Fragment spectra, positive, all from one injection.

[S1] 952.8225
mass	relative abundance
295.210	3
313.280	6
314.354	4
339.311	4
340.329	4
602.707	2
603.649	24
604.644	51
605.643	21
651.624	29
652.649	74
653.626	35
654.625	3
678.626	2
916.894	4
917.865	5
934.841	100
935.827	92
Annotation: Tentative composition C61H108NO6+. What was isolated is the M+2 isotope of that ion. RT = 70.5 min

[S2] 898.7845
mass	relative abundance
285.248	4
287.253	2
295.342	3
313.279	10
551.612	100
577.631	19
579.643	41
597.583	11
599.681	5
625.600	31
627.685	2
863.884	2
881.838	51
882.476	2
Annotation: Tentative composition C57H104NO6+. This scan alone may not settle the call. Confidence 0.73. RT = 70.7 min.
Annotated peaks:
m/z 551.612 C38H79O+
m/z 577.631 C40H81O+
m/z 579.643 C40H83O+
m/z 597.583 C38H77O4+

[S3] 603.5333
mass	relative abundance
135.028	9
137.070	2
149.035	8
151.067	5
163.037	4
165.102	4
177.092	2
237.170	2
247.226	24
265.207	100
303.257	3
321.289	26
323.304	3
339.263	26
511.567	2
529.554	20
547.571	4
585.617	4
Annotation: Composition C39H71O4+; not identified further. This scan alone may not settle the call. RT = 70.5 min

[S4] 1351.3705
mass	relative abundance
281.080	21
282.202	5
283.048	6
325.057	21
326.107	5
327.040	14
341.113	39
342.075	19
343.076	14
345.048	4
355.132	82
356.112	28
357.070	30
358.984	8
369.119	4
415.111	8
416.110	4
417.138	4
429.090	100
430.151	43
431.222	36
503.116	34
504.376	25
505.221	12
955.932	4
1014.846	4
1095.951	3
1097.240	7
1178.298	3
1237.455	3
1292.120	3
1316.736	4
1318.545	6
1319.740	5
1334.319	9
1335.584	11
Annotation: Reads as siloxane background ion. This scan alone may not settle the call. Confidence 0.93. RT = 70.5 min

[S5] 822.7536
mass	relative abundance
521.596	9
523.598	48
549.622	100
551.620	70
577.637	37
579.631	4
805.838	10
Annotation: Tentative composition C51H100NO6+. This scan alone may not settle the call. RT = 70.7 min

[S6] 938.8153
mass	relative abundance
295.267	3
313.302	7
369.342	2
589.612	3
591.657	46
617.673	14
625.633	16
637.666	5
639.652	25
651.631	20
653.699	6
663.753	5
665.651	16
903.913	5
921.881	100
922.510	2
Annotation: Tentative composition C60H108NO6+. This scan alone may not settle the call. RT = 70.8 min

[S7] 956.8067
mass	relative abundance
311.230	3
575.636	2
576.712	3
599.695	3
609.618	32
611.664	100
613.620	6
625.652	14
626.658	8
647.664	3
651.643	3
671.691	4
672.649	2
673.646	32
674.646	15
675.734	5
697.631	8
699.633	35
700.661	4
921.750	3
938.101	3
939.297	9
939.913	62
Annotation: Tentative composition C63H106NO5+. This ion alone may not settle the call. RT = 70.6 min

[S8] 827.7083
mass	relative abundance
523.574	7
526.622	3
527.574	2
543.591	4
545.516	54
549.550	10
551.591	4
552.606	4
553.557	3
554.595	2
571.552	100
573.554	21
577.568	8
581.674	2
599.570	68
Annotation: Composition C51H96NaO6+; not identified further. This scan alone may not settle the call. RT = 70.5 min

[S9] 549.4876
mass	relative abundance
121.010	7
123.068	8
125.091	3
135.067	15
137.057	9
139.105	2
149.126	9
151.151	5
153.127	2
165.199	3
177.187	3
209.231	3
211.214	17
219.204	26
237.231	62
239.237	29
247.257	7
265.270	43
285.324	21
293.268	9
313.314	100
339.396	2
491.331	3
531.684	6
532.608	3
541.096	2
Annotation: Composition C35H65O4+; not identified further. This scan alone may not settle the call. RT = 70.7 min

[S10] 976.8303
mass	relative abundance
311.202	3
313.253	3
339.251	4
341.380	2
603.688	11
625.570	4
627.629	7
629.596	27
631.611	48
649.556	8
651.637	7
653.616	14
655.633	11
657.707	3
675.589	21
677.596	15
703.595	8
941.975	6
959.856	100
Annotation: Tentative composition C63H110NO6+. RT = 70.8 min

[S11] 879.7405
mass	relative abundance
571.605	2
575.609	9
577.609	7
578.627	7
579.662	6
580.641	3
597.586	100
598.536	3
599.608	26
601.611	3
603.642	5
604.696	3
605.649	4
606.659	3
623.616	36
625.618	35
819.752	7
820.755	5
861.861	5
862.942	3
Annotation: Composition C55H100NaO6+; not identified further. This scan alone may not settle the call. RT = 70.6 min

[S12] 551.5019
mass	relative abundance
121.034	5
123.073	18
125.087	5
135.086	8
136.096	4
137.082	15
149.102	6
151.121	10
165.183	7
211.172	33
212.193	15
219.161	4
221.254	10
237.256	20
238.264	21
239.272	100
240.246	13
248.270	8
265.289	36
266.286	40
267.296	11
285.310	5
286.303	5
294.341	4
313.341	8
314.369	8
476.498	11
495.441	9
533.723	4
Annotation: Tentative composition C35H67O4+. This scan alone may not settle the call. RT = 70.5 min

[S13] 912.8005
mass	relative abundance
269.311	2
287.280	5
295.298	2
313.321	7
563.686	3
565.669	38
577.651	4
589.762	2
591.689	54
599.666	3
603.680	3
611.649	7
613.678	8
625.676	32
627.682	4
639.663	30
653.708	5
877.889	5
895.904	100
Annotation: Tentative composition C58H106NO6+. RT = 70.8 min

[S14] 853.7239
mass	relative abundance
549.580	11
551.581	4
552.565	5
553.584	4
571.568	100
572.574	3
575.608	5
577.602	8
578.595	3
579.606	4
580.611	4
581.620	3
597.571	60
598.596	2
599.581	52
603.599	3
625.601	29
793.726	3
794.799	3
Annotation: Composition C53H98NaO6+; not identified further. This scan alone may not settle the call. RT = 70.5 min

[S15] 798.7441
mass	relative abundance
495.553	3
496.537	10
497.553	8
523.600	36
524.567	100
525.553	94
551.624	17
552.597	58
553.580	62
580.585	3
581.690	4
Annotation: Tentative composition C49H98NO6+. What was isolated is the M+2 isotope of that ion. RT = 70.5 min

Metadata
Organism: Homo sapiens
MS platform: LTQ Orbitrap Velos
Time: 3 hours
Method: lipidomics, positive mode
Treatment: MERS-CoV expressing RFP infection
Material: Calu-3 2B4 cells
Project: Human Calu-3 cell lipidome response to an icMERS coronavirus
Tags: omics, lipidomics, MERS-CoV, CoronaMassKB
